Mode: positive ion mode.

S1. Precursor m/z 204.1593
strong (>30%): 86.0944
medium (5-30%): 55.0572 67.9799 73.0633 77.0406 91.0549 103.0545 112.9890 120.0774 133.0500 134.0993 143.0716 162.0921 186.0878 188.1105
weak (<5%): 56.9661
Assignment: The ion is C10H22NO3+. A better scan would help confirm this. Some main peaks are unassigned, so the spectrum may be mixed. RT 5.1 min.

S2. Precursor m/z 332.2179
strong (>30%): 173.1279 [C8H17N2O2+]
medium (5-30%): 72.0821 74.0612 [C3H8NO+] 101.0719 [C4H9N2O+] 110.0969 [C7H12N+] 128.1077 [C7H14NO+] 129.1017 [C6H13N2O+] 201.1242 [C9H17N2O3+]
weak (<5%): 55.0568 56.0531 86.0975 [C5H12N+] 231.1725
Assignment: C15H30N3O5+; most likely C15H29N3O5 as [M+H]+. No structure assigned. Confidence 0.98. RT 5.1 min.
Ranked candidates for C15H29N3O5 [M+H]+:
Thr-Val-Leu, CC(C)CC(NC(=O)C(NC(=O)C(N)C(C)O)C(C)C)C(=O)O, p=0.21
Thr-Val-Ile, CCC(C)C(NC(=O)C(NC(=O)C(N)C(C)O)C(C)C)C(=O)O, p=0.09
none of these, p=0.70

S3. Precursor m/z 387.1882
strong (>30%): 86.0976 [C5H12N+] 132.1003 143.1169 144.1013 [C7H14NO2+] 145.1051 189.1218
medium (5-30%): 84.0460 116.0704 [C5H10NO2+] 126.0513 141.0660 [C6H9N2O2+] 153.0643 181.0602 [C8H9N2O3+] 199.0684 244.1646 [C11H22N3O3+] 254.1531 272.1667 341.1738 369.1705
Assignment: C16H27N4O7+; most likely C16H26N4O7 as [M+H]+. No structure assigned. Confidence 0.81. RT 5.1 min.

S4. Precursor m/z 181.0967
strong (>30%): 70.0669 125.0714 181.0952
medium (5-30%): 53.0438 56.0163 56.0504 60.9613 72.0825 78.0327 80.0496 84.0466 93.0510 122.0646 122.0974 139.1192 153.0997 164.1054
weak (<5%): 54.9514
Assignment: Low-mass fragments fit 122.0974 C8H12N+, 80.0496 C5H6N+, 56.0504 C3H6N+. RT 5.1 min.

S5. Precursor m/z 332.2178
strong (>30%): 173.1279 [C8H17N2O2+]
medium (5-30%): 56.0533 72.0829 74.0618 101.0714 [C4H9N2O+] 128.1065 [C7H14NO+] 129.1023 [C6H13N2O+] 201.1235 [C9H17N2O3+]
weak (<5%): 55.0566 84.0458 110.0972 [C7H12N+] 132.1016 231.1708
Assignment: C15H30N3O5+; most likely C15H29N3O5 as [M+H]+. No structure assigned. Confidence 0.98. RT 5.1 min.
Ranked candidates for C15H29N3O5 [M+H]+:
Thr-Val-Leu, CC(C)CC(NC(=O)C(NC(=O)C(N)C(C)O)C(C)C)C(=O)O, p=0.21
Thr-Val-Ile, CCC(C)C(NC(=O)C(NC(=O)C(N)C(C)O)C(C)C)C(=O)O, p=0.09
none of these, p=0.70

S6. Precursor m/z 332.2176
strong (>30%): 173.1279 [C8H17N2O2+]
medium (5-30%): 72.0829 74.0619 86.0974 [C5H12N+] 101.0714 [C4H9N2O+] 128.1071 [C7H14NO+] 129.1006 201.1242 [C9H17N2O3+]
weak (<5%): 55.0573 56.0521 84.0443 110.0963 132.1017 155.1179
Assignment: C15H30N3O5+; most likely C15H29N3O5 as [M+H]+. No structure assigned. Confidence 0.98. RT 5.1 min.
Ranked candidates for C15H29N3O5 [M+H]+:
Thr-Val-Leu, CC(C)CC(NC(=O)C(NC(=O)C(N)C(C)O)C(C)C)C(=O)O, p=0.21
Thr-Val-Ile, CCC(C)C(NC(=O)C(NC(=O)C(N)C(C)O)C(C)C)C(=O)O, p=0.09
none of these, p=0.70

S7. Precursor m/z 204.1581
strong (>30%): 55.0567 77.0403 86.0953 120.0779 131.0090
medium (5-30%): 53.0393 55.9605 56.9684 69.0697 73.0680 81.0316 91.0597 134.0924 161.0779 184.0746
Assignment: The ion is C10H22NO3+. A better scan would help confirm this. RT 5.2 min.

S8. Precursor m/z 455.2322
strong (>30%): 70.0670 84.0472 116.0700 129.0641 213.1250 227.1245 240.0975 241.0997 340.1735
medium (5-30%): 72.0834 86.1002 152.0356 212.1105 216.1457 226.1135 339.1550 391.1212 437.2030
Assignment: C20H32N5O7+; most likely C20H31N5O7 as [M+H]+. No structure assigned. What was isolated is the M+1 isotope of that ion. Confidence 0.78. RT 5.2 min.

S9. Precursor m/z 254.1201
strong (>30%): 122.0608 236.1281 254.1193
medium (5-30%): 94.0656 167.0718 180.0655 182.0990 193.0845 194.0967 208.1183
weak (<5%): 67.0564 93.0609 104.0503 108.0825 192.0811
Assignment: Low-mass fragments fit 122.0608 C7H8NO+, 94.0656 C6H8N+. RT 5.2 min.

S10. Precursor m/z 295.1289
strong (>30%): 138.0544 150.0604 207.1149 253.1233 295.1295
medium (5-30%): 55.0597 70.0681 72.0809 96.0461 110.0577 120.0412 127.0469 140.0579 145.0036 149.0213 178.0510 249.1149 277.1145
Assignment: Tentative composition C14H19N2O5+. A better scan would help confirm this. RT 5.2 min.

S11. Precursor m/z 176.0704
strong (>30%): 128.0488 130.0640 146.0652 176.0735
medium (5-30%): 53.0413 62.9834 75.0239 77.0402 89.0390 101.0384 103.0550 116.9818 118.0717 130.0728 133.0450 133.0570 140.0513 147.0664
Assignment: C10H10NO2+; most likely C10H9NO2 as [M+H]+. No structure assigned. RT 5.2 min.

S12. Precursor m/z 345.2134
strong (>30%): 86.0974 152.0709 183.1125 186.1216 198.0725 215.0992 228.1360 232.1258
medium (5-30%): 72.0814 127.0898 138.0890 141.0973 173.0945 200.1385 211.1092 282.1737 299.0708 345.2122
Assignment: Low-mass fragments fit 86.0974 C5H12N+, 72.0814 C4H10N+. RT 5.3 min.

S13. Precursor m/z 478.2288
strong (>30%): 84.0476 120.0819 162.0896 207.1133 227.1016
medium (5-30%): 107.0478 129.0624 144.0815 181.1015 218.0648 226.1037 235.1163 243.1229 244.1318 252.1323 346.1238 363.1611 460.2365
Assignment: Low-mass fragments fit 144.0815 C10H10N+, 120.0819 C8H10N+. RT 5.3 min.

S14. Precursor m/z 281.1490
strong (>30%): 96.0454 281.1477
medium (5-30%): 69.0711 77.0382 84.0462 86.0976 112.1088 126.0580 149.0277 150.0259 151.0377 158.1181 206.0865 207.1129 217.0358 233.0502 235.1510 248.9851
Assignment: Low-mass fragments fit 96.0454 C5H6NO+, 86.0976 C5H12N+, 77.0382 C6H5+, 69.0711 C5H9+. Candidate ion formulas, none certain: C14H21N2O4+ (score 0.13, explains 44%). RT 5.3 min.

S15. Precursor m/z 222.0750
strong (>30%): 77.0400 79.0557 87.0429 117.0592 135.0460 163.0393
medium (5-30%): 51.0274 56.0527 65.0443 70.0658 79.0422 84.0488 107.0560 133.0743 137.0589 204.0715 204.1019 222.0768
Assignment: Tentative composition C11H12NO4+. A better scan would help confirm this. RT 5.3 min.

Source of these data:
Source given for the study: vinegar
Instrument: Agilent 5977B,  TripleTOF5600
Material: commercial vinegar
Study: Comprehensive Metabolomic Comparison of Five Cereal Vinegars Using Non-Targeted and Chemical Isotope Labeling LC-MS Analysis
